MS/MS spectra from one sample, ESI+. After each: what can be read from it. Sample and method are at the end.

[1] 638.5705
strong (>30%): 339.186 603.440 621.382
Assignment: Ion formula C39H76NO5+; adduct and structure open. A better scan would help confirm this. Some main peaks are unassigned, so the spectrum may be mixed. Retention time: 23.3 min.

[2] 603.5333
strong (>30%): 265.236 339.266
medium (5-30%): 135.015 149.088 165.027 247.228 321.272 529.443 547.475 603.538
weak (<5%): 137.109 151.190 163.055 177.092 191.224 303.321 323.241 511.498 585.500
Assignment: Best ion formula, uncertain: C39H71O4+. A better scan would help confirm this. Some main peaks are unassigned, so the spectrum may be mixed. Retention time: 23.3 min.

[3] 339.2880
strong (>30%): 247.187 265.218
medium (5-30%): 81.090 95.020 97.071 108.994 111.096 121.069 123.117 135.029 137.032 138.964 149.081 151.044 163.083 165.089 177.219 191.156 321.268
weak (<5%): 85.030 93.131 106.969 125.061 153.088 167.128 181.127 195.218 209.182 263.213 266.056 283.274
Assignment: Ion formula C21H39O3+; adduct and structure open. A better scan would help confirm this. Some main peaks are unassigned, so the spectrum may be mixed. Retention time: 23.3 min.

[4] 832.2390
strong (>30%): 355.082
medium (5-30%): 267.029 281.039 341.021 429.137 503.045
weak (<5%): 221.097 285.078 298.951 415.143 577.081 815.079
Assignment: Reads as siloxane background ion. A better scan would help confirm this. (p = 0.93). Retention time: 23.5 min.

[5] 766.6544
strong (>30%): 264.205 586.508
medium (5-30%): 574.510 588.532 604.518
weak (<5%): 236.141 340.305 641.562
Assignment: Ion formula C46H88NO7+; adduct and structure open. A better scan would help confirm this. Retention time: 23.5 min.

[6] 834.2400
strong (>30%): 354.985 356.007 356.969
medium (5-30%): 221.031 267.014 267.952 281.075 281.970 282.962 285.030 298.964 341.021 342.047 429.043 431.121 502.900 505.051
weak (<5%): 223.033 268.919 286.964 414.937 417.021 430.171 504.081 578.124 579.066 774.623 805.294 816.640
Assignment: Reads as siloxane background ion. A better scan would help confirm this. (p = 0.93). Retention time: 23.5 min.

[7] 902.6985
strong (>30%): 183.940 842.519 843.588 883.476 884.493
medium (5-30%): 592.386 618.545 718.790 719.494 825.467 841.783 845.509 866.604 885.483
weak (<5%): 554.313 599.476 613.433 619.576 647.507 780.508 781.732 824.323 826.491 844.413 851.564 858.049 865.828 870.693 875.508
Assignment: Best ion formula, uncertain: C54H97NO7P+. A better scan would help confirm this. Some main peaks are unassigned, so the spectrum may be mixed. Retention time: 23.6 min.

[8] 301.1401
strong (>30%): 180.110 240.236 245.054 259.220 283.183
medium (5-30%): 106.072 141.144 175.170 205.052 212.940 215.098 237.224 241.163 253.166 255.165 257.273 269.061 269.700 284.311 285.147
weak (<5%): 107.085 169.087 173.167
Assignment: Ion formula C16H22NaO4+; adduct and structure open. Another ion of the same compound would help confirm this. Some main peaks are unassigned, so the spectrum may be mixed. Retention time: 23.6 min.

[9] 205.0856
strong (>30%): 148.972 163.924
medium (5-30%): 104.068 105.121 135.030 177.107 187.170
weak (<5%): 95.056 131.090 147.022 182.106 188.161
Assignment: Best ion formula, uncertain: C12H13O3+. A better scan would help confirm this. Some main peaks are unassigned, so the spectrum may be mixed. Retention time: 23.6 min.

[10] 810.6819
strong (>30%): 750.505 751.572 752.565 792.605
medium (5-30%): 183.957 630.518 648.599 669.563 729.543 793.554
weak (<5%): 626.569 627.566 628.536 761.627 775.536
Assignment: Best ion formula, uncertain: C48H92NO8+. A better scan would help confirm this. Some main peaks are unassigned, so the spectrum may be mixed. Retention time: 23.7 min.

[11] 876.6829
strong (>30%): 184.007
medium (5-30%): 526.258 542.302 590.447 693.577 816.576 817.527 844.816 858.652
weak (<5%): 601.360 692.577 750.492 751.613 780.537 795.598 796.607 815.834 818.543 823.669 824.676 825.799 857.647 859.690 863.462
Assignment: Best ion formula, uncertain: C52H95NO7P+. A better scan would help confirm this. (p = 0.75). Retention time: 23.7 min.
Assigned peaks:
  693.577 C39H82O7P+

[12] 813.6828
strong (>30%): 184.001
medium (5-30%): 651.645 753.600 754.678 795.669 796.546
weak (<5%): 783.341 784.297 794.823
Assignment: C47H94N2O6P+; most likely C47H93N2O6P as [M+H]+. No structure assigned. A better scan would help confirm this. (p = 0.72). Retention time: 23.7 min.
Assigned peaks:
  184.001 C3H7NO6P+
  651.645 C46H83O+
  753.600 C44H84NO6P+•

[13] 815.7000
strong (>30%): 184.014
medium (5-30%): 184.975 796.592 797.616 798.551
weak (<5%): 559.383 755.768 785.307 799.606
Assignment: Tentatively the lipid SM 42:1;O2 (C47H95N2O6P, [M+H]+). A better scan would help confirm this. (p = 0.68). Retention time: 23.7 min.

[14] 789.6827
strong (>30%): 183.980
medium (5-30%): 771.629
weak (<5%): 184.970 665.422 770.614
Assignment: Best ion formula, uncertain: C45H94N2O6P+. A better scan would help confirm this. Retention time: 23.7 min.

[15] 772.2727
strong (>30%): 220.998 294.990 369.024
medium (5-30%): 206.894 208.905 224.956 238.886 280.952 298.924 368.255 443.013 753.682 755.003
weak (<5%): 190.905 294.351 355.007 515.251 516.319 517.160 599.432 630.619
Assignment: Reads as siloxane background ion. A better scan would help confirm this. (p = 0.93). Retention time: 23.8 min.

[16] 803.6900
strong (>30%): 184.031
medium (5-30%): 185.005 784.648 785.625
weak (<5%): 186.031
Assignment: Best ion formula, uncertain: C46H94N2O6P+. What was isolated is the M+2 isotope of that ion. (p = 0.52). Retention time: 23.8 min.

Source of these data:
Mass spectrometer: LTQ Velos ETD
Sample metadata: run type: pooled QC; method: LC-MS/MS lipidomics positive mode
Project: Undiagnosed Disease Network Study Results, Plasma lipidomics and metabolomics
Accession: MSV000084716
